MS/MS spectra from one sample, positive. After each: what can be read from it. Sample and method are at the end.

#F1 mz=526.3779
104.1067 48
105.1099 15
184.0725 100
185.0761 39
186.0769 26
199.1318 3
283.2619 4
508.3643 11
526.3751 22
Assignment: Best ion formula, uncertain: C26H55NO7P+. What was isolated is the M+2 isotope of that ion. Elutes at 1252 s.

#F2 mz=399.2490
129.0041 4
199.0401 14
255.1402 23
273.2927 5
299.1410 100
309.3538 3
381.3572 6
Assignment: The ion is C18H40O7P+. This scan alone may not settle the call. Much of the strong signal is not assigned to this ion. Elutes at 1270 s.

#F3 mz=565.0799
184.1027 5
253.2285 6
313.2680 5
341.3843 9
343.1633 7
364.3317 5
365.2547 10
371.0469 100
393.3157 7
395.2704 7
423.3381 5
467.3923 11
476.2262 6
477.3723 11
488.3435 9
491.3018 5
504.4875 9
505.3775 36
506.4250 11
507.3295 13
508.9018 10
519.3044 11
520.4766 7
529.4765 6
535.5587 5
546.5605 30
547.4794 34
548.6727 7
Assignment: Best ion formula, uncertain: C16H27N2O16P2+. Much of the strong signal is not assigned to this ion. Elutes at 1271 s.

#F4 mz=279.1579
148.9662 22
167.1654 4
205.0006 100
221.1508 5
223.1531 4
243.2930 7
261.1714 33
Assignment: The ion is C16H23O4+. This scan alone may not settle the call. Much of the strong signal is not assigned to this ion. Elutes at 1247 s.

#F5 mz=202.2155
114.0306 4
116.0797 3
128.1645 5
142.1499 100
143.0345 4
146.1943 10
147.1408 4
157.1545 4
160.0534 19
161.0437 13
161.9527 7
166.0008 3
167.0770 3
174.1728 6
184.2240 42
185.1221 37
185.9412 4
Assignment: Best ion formula, uncertain: C12H28NO+. Much of the strong signal is not assigned to this ion. Elutes at 1244 s.

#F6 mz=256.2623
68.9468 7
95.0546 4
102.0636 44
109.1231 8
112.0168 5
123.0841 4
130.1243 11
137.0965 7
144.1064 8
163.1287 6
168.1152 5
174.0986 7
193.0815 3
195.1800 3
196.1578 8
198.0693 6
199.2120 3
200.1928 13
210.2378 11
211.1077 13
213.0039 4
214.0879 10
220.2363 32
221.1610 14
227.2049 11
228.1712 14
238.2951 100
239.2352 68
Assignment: Best ion formula, uncertain: C16H34NO+. Much of the strong signal is not assigned to this ion. Elutes at 1230 s.

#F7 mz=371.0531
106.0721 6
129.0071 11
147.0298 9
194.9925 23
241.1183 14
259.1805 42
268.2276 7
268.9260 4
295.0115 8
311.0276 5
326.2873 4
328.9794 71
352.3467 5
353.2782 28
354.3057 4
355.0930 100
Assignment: Likely metal adduct ion. This scan alone may not settle the call. Elutes at 1220 s.

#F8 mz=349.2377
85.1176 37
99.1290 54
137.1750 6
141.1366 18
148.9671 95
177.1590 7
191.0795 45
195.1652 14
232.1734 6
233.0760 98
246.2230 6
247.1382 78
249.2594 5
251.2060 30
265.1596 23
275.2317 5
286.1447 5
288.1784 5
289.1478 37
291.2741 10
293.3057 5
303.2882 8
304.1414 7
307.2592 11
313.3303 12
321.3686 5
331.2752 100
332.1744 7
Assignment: Best ion formula, uncertain: C21H33O4+. This scan alone may not settle the call. Much of the strong signal is not assigned to this ion. Elutes at 1254 s.

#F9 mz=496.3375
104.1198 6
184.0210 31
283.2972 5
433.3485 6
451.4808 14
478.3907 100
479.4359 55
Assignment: The ion is C24H51NO7P+. This scan alone may not settle the call. Much of the strong signal is not assigned to this ion. Elutes at 1228 s.

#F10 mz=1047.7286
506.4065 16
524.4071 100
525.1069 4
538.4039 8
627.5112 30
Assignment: The ion is C52H109N2O14P2+. This scan alone may not settle the call. Much of the strong signal is not assigned to this ion. Elutes at 1267 s.

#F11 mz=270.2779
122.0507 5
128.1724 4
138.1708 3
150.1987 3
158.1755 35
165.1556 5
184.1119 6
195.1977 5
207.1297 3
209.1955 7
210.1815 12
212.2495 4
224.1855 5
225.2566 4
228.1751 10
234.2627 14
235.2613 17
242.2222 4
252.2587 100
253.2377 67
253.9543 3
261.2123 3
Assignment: Best ion formula, uncertain: C17H36NO+. Much of the strong signal is not assigned to this ion. Elutes at 1262 s.

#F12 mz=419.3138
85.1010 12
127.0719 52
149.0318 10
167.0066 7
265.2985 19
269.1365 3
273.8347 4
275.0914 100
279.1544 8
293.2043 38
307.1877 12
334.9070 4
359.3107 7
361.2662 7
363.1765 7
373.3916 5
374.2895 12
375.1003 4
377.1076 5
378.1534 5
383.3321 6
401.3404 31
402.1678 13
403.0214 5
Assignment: Best ion formula, uncertain: C26H43O4+. Much of the strong signal is not assigned to this ion. Elutes at 1245 s.

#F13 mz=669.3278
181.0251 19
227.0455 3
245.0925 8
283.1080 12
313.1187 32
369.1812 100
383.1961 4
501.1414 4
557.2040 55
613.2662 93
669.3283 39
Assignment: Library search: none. Candidate ion formulas, none certain: C41H46N2NaO5+ (score 0.12, explains 100%). Losses from the precursor: C4H8 to 613.2662. Elutes at 1226 s.

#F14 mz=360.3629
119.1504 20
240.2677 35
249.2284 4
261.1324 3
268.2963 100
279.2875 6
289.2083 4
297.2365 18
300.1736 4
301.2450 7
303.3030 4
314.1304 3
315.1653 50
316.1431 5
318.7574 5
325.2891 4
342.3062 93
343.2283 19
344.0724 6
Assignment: Best ion formula, uncertain: C25H46N+. This scan alone may not settle the call. Elutes at 1250 s.

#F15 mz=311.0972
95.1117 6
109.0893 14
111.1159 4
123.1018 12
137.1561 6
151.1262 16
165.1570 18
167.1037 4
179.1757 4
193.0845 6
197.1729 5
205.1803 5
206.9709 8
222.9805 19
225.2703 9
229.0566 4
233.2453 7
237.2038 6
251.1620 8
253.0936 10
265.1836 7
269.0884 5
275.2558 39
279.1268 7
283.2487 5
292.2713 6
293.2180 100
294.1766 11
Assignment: Likely siloxane background ion. This scan alone may not settle the call. Elutes at 1221 s.

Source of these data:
Source: Mus musculus
MS platform: LTQ Orbitrap Velos Pro
Study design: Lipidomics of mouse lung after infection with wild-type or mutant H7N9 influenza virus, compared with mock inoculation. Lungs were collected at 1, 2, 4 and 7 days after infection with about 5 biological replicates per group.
Sample metadata: method: lipidomics LC-MS/MS positive mode, LTQ Orbitrap Velos Pro; material: lung; time: 2 days
Project: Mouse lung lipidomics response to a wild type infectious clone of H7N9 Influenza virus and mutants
